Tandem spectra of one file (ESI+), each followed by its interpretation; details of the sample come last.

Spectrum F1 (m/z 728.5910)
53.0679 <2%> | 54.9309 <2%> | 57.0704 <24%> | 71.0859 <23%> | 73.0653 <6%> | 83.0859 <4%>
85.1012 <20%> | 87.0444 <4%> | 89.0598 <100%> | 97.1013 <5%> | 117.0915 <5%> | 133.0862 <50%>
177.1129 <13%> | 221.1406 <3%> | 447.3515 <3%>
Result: Tentatively CCCCCCCCCCCCCCCCCCOCCOCCOCCOCCOCCOCCOCCOCCOCCOCCO or a related isomer (C38H78O11, [M+NH4]+). Likely class: Organooxygen compounds. Confidence 0.69. Elutes at 19.3 min.
Peaks:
  57.0704 C4H9+
  71.0859 C5H11+
  73.0653 C4H9O+
  83.0859 C6H11+
  85.1012 C6H13+
  87.0444 C4H7O2+
  97.1013 C7H13+
  117.0915 C6H13O2+
Possible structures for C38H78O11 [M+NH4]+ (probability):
  CCCCCCCCCCCCCCCCCCOCCOCCOCCOCCOCCOCCOCCOCCOCCOCCO, p=0.69
  something else, p=0.31

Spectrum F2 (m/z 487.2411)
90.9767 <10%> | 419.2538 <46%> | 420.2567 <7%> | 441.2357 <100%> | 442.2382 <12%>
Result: Precursor loses CH2O2 to 441.2357. Tentative formulas, best first: C30H35N2O2S+ (74% of fragment height). If right, neutral C30H34N2O2S, [M+H]+. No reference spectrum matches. Elutes at 19.4 min.

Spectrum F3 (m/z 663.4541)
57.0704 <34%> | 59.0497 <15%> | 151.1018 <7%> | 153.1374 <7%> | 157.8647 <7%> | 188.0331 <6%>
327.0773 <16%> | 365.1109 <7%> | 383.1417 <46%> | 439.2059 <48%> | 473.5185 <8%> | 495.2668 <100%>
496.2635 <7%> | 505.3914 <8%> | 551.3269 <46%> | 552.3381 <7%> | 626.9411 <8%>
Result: Likely Tris(2,4-di-tert-butylphenyl)phosphate, CC(C)(C)c1ccc(OP(=O)(Oc2ccc(C(C)(C)C)cc2C(C)(C)C)Oc2ccc(C(C)(C)C)cc2C(C)(C)C)c(C(C)(C)C)c1 or a close isomer (C42H63O4P, [M+H]+). Likely class: Organic phosphoric acids and derivatives. Confidence 0.79. Elutes at 19.4 min.
Peaks:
  57.0704 C4H9+
  59.0497 C3H7O+
  327.0773 C18H16O4P+
  383.1417 C22H24O4P+
  495.2668 C30H40O4P+
  551.3269 C34H48O4P+
Possible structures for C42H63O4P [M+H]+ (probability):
  Tris(2,4-di-tert-butylphenyl)phosphate, CC(C)(C)c1ccc(OP(=O)(Oc2ccc(C(C)(C)C)cc2C(C)(C)C)Oc2ccc(C(C)(C)C)cc2C(C)(C)C)c(C(C)(C)C)c1, p=0.32
  something else, p=0.68

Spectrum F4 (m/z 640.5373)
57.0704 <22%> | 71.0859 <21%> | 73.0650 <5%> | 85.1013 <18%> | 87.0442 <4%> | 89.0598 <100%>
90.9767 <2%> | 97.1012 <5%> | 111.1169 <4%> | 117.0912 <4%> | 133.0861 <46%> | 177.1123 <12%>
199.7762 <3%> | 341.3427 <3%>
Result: Tentatively CCCCCCCCCCCCCCCCCCOCCOCCOCCOCCOCCOCCOCCOCCO or a related isomer (C34H70O9, [M+NH4]+). Likely class: Organooxygen compounds. Confidence 0.62. Elutes at 19.5 min.
Peaks:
  57.0704 C4H9+
  71.0859 C5H11+
  73.0650 C4H9O+
  85.1013 C6H13+
  87.0442 C4H7O2+
  97.1012 C7H13+
  111.1169 C8H15+
  117.0912 C6H13O2+
Possible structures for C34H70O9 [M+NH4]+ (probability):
  CCCCCCCCCCCCCCCCCCOCCOCCOCCOCCOCCOCCOCCOCCO, p=0.62
  something else, p=0.38

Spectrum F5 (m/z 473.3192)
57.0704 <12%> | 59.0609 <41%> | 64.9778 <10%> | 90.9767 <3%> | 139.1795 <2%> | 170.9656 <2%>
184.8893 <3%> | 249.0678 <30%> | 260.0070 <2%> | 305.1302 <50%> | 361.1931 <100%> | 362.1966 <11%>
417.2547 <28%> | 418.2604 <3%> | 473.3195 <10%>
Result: C29H46O3P+; most likely C29H45O3P as [M+H]+. No structure assigned. Likely class: Benzene and substituted derivatives. A better scan would help confirm this. Confidence 0.83. Elutes at 19.6 min.
Peaks:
  57.0704 C4H9+
  249.0678 C13H14O3P+
  305.1302 C17H22O3P+
  361.1931 C21H30O3P+
  417.2547 C25H38O3P+ (loss of C4H8)
  473.3195 C29H46O3P+ (precursor)
Possible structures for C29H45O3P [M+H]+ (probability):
  CC(C)(C)c1ccc(OP(C)(=O)Oc2ccc(C(C)(C)C)cc2C(C)(C)C)c(C(C)(C)C)c1, p=0.20
  bis(2,4-ditert-butylphenyl) methyl phosphite, COP(Oc1ccc(C(C)(C)C)cc1C(C)(C)C)Oc1ccc(C(C)(C)C)cc1C(C)(C)C, p=0.11
  Cc1cc(C(C)(C)C)c(OP(O)Oc2ccc(C(C)(C)C)cc2C(C)(C)C)c(C(C)(C)C)c1, p=0.09
  something else, p=0.60

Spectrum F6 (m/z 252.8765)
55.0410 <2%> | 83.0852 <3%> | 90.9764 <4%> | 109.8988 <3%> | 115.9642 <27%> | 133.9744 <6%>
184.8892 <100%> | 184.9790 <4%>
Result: Reads as inorganic or metal-containing ion. Confidence 0.80. Elutes at 19.7 min.

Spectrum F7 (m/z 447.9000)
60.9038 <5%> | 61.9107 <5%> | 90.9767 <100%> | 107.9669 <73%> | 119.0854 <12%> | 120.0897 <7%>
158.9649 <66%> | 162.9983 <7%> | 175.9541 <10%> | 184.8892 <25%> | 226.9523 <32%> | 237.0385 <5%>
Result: Reads as inorganic or metal-containing ion. Confidence 0.80. Elutes at 19.9 min.

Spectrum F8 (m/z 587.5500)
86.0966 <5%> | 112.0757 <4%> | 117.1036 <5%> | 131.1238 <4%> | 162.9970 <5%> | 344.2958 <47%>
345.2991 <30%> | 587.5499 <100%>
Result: By mass alone: 112.0757 C6H10NO+, 86.0966 C5H12N+. Formula: undetermined. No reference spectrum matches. Elutes at 20.2 min.

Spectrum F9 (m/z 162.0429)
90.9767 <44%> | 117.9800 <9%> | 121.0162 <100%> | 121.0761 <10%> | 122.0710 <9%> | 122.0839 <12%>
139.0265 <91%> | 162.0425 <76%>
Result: Formula: undetermined. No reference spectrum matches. Elutes at 20.8 min.

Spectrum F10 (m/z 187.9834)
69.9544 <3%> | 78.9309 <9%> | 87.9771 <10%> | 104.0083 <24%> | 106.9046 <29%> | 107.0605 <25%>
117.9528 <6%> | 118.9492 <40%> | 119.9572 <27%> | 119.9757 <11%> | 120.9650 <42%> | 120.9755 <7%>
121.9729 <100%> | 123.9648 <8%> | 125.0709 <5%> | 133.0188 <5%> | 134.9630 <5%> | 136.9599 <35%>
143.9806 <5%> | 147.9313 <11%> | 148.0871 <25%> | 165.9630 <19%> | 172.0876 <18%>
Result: Reads as inorganic or metal-containing ion. Confidence 0.80. Elutes at 21.3 min.

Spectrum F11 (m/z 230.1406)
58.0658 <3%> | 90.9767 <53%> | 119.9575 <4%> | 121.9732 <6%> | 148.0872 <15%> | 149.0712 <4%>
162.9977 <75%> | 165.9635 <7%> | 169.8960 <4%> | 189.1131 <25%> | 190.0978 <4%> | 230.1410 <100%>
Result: Ion formula probably C12H16N5+. The call may need more than this one scan. Elutes at 21.8 min.

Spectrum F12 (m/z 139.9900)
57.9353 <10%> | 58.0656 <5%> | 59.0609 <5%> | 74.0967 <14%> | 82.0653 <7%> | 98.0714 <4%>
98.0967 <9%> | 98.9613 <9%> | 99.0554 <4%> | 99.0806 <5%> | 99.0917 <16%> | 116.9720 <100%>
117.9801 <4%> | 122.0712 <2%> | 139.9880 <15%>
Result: Probably not a sample metabolite as such: nickel adduct ion, NiC4H6N2+. Confidence 0.60. Elutes at 22.1 min.

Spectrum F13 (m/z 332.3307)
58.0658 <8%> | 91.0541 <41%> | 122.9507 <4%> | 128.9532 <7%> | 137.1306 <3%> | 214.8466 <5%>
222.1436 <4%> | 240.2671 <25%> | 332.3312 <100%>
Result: By mass alone: 91.0541 C7H7+, 58.0658 C3H8N+. Formula: undetermined. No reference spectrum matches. Elutes at 22.1 min.

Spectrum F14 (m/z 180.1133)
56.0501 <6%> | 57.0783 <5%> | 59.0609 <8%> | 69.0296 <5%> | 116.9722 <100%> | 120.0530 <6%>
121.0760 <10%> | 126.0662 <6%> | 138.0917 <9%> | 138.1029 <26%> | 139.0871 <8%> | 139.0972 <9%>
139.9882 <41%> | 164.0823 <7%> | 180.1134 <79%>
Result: C9H14N3O+; most likely C9H13N3O as [M+H]+. No structure assigned. Elutes at 22.6 min.

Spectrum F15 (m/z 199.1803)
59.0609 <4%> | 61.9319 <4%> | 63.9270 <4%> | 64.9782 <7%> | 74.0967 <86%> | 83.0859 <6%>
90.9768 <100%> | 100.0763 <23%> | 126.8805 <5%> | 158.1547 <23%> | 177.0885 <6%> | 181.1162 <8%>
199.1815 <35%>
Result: Ion formula probably C11H23N2O+. Confidence 0.61. Elutes at 22.6 min.
Peaks:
  59.0609 C2H7N2+
  74.0967 C4H12N+
  83.0859 C6H11+
  100.0763 C5H10NO+ (loss of C6H13N)
  158.1547 C9H20NO+ (loss of C2H3N)
  199.1815 C11H23N2O+ (precursor)
Possible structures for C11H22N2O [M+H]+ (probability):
  3-cyclohexyl-1,1-diethylurea, CCN(CC)C(=O)NC1CCCCC1, p=0.49
  something else, p=0.51

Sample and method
Mass spectrometer: Q-Exactive plus
This injection: run type: standard; method: MS1 resolution 17K, TOP4; dose: concentration level 1; material: NIH standard mixture
Project: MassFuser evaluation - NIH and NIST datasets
Tags: MassFuser, Q-Exactive, Standard mixture, Matrix
